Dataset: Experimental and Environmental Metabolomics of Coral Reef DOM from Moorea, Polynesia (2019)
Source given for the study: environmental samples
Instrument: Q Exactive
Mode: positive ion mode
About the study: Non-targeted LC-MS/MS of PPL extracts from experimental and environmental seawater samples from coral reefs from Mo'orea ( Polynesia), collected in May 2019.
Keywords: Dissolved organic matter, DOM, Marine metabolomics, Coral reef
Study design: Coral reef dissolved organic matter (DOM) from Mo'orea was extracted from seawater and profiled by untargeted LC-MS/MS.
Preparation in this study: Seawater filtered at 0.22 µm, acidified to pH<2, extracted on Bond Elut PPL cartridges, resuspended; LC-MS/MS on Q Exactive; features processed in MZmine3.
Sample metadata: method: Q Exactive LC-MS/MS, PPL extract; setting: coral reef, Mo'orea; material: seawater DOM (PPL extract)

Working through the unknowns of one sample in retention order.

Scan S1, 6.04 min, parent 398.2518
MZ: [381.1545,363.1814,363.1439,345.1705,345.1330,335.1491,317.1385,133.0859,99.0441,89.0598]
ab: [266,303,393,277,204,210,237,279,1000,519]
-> Ion formula probably C19H37NNaO6+. This ion alone may not settle the call. Much of the strong signal is not assigned to this ion.

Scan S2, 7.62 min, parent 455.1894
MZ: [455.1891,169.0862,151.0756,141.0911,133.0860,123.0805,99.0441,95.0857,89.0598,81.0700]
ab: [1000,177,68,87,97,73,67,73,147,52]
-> [M+Na]+ of C20H32O10; best candidate, uncertain: 1,4,7,14,17,20-hexaoxacyclohexacosane-8,13,21,26-tetrone, O=C1CCCCC(=O)OCCOCCOC(=O)CCCCC(=O)OCCOCCO1. Likely class: Carboxylic acids and derivatives. This ion alone may not settle the call.

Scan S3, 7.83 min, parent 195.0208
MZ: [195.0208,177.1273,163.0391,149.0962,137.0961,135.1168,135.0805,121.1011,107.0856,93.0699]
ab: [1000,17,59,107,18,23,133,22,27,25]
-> Formula: undetermined. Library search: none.

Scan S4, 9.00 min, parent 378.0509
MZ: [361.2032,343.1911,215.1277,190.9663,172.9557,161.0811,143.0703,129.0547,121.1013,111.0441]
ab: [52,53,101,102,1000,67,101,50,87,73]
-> Ion formula probably C15H18Cl2NO6+.

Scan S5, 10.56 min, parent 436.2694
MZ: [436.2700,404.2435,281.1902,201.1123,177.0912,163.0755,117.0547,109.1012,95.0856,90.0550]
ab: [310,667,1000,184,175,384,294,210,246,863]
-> Precursor loses CH4O to 404.2435. Ion formula probably C24H38NO6+.
